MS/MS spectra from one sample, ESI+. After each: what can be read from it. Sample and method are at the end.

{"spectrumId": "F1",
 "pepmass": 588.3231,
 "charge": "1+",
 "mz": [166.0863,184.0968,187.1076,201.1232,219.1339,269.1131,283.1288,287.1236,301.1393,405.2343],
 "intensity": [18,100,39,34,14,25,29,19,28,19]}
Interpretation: Likely formula C26H45N5O10 ([M+H]+, ion C26H46N5O10+). This scan alone may not settle the call. RT = 155 s.
Peak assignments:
  405.2343 C17H33N4O7+ (loss of C9H13NO3)
  301.1393 C13H21N2O6+
  287.1236 C12H19N2O6+
  283.1288 C13H19N2O5+
  269.1131 C12H17N2O5+
  219.1339 C9H19N2O4+
  201.1232 C9H17N2O3+
  187.1076 C8H15N2O3+
  184.0968 C9H14NO3+
  166.0863 C9H12NO2+

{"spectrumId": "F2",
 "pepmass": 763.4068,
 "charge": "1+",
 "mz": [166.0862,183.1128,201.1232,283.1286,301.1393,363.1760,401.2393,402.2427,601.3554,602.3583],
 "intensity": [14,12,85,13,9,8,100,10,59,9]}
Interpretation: Likely formula C33H58N6O14 ([M+H]+, ion C33H59N6O14+). RT = 154 s.
Peak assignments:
  601.3554 C27H49N6O9+ (loss of C6H10O5)
  283.1286 C13H19N2O5+
  201.1232 C9H17N2O3+
  183.1128 C9H15N2O2+
  166.0862 C9H12NO2+
Structure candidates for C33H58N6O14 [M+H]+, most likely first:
  0.16 O=C1CCC(=O)N(O)CCCCCNC(=O)CCC(=O)N(O)CCCCCNC(=O)CCC(=O)N(OC2OC(CO)C(O)C(O)C2O)CCCCCN1 (in silico)
  0.84 not listed

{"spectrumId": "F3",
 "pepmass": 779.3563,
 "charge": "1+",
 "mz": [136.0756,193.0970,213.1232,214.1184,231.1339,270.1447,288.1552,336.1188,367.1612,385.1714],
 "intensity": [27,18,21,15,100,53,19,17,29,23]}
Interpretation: Fragments with one fitting formula: 136.0756 C8H10NO+. Commonly read as 136.0756 (tyrosine immonium), though other structures fit. Formula: undetermined. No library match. RT = 153 s

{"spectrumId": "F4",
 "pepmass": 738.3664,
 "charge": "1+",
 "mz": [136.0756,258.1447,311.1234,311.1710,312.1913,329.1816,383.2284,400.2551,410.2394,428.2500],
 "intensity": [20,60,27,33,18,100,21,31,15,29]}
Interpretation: Ion formula probably C33H52N7O12+. RT = 157 s.
Peak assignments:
  312.1913 C15H26N3O4+
  258.1447 C11H20N3O4+
  136.0756 C8H10NO+

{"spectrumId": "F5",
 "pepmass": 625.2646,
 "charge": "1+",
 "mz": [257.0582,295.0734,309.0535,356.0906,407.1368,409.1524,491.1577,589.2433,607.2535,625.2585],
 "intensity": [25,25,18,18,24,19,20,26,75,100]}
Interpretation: Mass differences fit H2O to 607.2535, 2 H2O to 589.2433. Ranked ion formulas (unconfirmed): C35H37N4O7+, score 0.18; C29H46NaO11S+, score 0.13. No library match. RT = 153 s

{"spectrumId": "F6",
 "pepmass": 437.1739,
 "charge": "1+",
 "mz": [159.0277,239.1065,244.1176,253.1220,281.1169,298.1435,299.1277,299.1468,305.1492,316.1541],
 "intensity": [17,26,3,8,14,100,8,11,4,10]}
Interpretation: Ion formula probably C21H29N2O6S+. RT = 156 s.
Peak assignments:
  316.1541 C18H22NO4+ (loss of C3H7NO2S)
  305.1492 C16H21N2O4+ (loss of C5H8O2S)
  298.1435 C18H20NO3+ (loss of C3H9NO3S)
  159.0277 C6H7O5+

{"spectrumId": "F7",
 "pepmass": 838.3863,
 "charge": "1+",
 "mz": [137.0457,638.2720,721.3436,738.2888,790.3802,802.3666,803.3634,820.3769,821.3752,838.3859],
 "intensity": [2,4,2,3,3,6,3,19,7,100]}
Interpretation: Mass differences fit H2O to 820.3769, 2 H2O to 802.3666. Fragments with one fitting formula: 137.0457 C5H5N4O+. Formula: undetermined. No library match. RT = 153 s

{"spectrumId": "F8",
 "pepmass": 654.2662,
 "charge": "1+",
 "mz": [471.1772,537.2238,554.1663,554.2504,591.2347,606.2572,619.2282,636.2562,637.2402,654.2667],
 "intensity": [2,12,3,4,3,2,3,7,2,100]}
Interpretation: Mass differences fit NH3 to 637.2402, H2O to 636.2562, H2O + NH3 to 619.2282. Ranked ion formulas (unconfirmed): C36H41NNaO9+, score 0.53; C33H40N3O11+, score 0.11. If C36H41NNaO9+: fragments: 637.2402 C36H38NaO9+, 636.2562 C36H39NNaO8+, 591.2347 C35H36NaO7+, 554.2504 C32H37NNaO6+, 537.2238 C32H34NaO6+, 471.1772 C27H28NaO6+. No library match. RT = 157 s

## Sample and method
Sample origin: Streptomyces sp.
MS platform: Q Exactive
Run details: extract: methanol; time: 14 days; medium: ISP-2 agar; material: culture extract; method: C18 reversed phase, positive mode DDA, Q Exactive
Title: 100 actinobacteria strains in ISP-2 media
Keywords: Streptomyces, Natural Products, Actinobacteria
